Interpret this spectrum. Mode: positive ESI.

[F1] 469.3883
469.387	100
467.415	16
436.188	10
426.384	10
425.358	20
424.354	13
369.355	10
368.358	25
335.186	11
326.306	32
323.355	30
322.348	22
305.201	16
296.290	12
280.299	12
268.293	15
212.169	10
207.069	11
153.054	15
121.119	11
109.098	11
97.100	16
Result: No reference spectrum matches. No formula scored well. Mass differences fit HNCO to 426.384. Fragments with one fitting formula: 97.100 C7H13+. Retention 10.3 min.

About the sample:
Organism listed for the study: Homo sapiens
MS platform: maXis
Study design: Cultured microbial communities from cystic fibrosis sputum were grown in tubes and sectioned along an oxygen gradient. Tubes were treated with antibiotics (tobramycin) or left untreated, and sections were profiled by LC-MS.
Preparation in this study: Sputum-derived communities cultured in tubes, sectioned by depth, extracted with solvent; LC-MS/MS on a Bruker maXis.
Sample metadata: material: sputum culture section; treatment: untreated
Study: 3D WinCF Tubes
